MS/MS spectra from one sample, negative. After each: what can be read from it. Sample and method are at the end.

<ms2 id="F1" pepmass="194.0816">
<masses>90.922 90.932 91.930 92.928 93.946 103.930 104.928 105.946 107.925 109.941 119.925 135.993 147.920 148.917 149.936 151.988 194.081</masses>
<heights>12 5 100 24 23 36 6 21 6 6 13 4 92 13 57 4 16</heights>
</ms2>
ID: Reads as inorganic or metal-containing ion. The spectrum may be mixed. Elutes at 6.9 min. Collision energy 21.5.

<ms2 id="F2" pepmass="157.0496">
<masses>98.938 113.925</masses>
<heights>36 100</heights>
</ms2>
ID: Reads as inorganic or metal-containing ion. The spectrum may be mixed. Elutes at 6.9 min. Collision energy 21.5.

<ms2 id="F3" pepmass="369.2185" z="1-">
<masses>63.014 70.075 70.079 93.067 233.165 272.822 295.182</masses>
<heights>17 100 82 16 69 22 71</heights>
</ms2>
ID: Ion formula probably C22H29N2O3-. This scan alone may not settle the call. Elutes at 6.9 min. Collision energy 21.5.

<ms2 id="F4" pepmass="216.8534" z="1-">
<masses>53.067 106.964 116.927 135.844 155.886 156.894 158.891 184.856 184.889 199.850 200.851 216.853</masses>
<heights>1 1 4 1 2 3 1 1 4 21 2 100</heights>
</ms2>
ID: Reads as inorganic or metal-containing ion. Elutes at 6.9 min. Collision energy 21.5.

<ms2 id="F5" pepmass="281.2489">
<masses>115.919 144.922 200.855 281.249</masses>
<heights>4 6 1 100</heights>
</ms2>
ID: Ion formula probably C18H33O2-. Elutes at 6.9 min. Collision energy 21.5.

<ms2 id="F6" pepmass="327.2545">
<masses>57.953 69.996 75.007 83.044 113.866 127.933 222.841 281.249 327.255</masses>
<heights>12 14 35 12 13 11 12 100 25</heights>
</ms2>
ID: Neutral losses: CH2O2 to 281.249. Composition C19H35O4-; not identified further. This scan alone may not settle the call. Elutes at 6.9 min. Collision energy 21.5.

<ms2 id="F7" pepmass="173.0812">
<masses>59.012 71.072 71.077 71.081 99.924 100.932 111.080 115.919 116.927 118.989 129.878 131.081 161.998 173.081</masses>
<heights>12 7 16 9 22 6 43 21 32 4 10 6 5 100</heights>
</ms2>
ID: Reads as inorganic or metal-containing ion. This scan alone may not settle the call. Elutes at 6.9 min. Collision energy 21.5.

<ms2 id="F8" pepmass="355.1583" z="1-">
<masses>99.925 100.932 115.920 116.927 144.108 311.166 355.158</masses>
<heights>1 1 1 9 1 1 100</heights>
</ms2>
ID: Probably not a sample metabolite as such: iron adduct ion, FeC17H31O4-. Elutes at 6.9 min. Collision energy 21.5.

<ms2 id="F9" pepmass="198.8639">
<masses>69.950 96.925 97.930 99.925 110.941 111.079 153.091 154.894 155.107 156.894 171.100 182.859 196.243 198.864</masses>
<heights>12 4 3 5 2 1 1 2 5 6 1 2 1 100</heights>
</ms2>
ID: Reads as inorganic or metal-containing ion. Elutes at 6.9 min. Collision energy 21.5.

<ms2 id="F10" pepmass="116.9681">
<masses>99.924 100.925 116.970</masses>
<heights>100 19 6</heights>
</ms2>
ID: Reads as inorganic or metal-containing ion. This scan alone may not settle the call. The spectrum may be mixed. Elutes at 6.9 min. Collision energy 21.5.

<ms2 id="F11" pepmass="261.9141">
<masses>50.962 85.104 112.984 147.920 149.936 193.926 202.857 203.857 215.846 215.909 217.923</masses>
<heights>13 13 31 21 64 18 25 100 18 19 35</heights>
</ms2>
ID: Neutral losses: CO2 to 217.923, CH2O2 to 215.909. Elutes at 7.0 min. Collision energy 21.5.

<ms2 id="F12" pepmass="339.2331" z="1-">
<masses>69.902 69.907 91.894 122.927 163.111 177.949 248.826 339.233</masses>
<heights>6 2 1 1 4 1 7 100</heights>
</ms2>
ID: Composition C23H31O2-; not identified further. This scan alone may not settle the call. Elutes at 7.0 min. Collision energy 21.5.

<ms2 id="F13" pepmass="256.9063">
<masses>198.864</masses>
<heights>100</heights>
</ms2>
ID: Reads as inorganic or metal-containing ion. This scan alone may not settle the call. Elutes at 7.0 min. Collision energy 21.5.

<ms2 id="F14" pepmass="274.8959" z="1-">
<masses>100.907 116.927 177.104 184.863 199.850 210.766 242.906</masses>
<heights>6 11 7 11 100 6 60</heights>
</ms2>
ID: Reads as inorganic or metal-containing ion. Elutes at 7.0 min. Collision energy 21.5.

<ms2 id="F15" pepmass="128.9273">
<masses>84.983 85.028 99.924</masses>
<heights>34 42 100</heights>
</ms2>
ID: Reads as inorganic or metal-containing ion. This scan alone may not settle the call. The spectrum may be mixed. Elutes at 7.0 min. Collision energy 21.5.

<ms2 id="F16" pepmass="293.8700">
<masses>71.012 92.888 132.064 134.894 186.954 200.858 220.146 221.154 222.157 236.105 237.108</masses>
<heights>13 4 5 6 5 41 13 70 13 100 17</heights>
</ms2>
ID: Reads as inorganic or metal-containing ion. This scan alone may not settle the call. The spectrum may be mixed. Elutes at 7.0 min. Collision energy 21.5.

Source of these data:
Species: Solanum lycopersicum
MS platform: Thermo Q Exactive Plus Orbitrap
Treatment: hypoxia (48 h waterlogging)
Material: roots
Extract: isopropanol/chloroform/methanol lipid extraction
Method: C30 reversed phase, negative mode
Strain: Moneymaker
Sample: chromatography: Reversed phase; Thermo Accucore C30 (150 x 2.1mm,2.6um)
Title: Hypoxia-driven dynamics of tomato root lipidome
